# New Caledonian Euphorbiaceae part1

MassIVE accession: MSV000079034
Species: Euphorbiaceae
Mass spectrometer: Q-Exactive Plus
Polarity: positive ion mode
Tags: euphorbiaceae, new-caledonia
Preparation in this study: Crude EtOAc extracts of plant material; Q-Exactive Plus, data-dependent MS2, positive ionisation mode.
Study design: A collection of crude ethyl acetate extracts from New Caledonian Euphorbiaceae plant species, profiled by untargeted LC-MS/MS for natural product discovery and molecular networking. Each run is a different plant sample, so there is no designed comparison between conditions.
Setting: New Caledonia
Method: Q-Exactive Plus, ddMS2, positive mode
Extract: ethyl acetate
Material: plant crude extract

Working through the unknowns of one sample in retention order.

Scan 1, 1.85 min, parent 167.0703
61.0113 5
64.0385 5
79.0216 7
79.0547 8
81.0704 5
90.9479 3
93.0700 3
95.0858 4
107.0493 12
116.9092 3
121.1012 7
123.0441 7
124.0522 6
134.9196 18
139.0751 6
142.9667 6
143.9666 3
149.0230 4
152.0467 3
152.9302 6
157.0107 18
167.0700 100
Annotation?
By mass alone: 123.0441 C7H7O2+, 107.0493 C7H7O+, 95.0858 C7H11+, 93.0700 C7H9+, 81.0704 C6H9+, 79.0547 C6H7+.

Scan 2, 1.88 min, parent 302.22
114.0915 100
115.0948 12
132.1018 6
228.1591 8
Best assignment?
By mass alone: 114.0915 C6H12NO+.

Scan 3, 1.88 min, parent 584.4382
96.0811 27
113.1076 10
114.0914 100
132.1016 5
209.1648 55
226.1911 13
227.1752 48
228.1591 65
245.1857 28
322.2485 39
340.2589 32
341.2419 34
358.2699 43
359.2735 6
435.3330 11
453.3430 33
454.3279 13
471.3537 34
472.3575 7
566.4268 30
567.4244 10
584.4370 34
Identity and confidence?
By mass alone: 132.1016 C6H14NO2+, 114.0914 C6H12NO+, 113.1076 C6H13N2+, 96.0811 C6H10N+.

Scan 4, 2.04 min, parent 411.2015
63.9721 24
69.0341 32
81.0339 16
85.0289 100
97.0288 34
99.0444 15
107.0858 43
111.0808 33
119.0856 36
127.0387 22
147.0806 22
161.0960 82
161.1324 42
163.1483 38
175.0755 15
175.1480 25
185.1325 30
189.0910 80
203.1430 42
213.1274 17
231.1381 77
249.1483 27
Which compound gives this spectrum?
By mass alone: 163.1483 C12H19+, 161.1324 C12H17+, 127.0387 C6H7O3+, 119.0856 C9H11+, 111.0808 C7H11O+, 107.0858 C8H11+, 99.0444 C5H7O2+, 97.0288 C5H5O2+, 85.0289 C4H5O2+, 81.0339 C5H5O+, 69.0341 C4H5O+.

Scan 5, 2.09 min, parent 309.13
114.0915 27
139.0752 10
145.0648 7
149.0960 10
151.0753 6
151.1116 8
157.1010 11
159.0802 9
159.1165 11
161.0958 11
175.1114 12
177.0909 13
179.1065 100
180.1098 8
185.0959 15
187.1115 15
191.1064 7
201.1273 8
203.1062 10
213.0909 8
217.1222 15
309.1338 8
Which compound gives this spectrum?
By mass alone: 159.1165 C12H15+, 159.0802 C11H11O+, 157.1010 C12H13+, 151.1116 C10H15O+, 149.0960 C10H13O+, 114.0915 C6H12NO+.

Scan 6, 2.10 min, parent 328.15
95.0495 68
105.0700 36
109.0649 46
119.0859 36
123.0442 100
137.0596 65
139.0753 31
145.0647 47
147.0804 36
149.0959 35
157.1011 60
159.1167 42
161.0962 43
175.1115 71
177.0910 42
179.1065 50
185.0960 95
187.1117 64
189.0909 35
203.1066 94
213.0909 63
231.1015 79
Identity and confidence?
By mass alone: 159.1167 C12H15+, 157.1011 C12H13+, 149.0959 C10H13O+, 123.0442 C7H7O2+, 119.0859 C9H11+, 109.0649 C7H9O+, 105.0700 C8H9+, 95.0495 C6H7O+.

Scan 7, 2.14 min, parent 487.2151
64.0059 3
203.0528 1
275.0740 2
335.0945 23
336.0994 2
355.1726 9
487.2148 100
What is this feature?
No annotation.

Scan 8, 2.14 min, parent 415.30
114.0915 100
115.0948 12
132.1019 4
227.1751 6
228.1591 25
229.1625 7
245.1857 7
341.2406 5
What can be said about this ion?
C21H40N3O5+; most likely C21H39N3O5 as [M+H]+. No structure assigned. What was isolated is the M+1 isotope of that ion. Estimated probability 0.70.
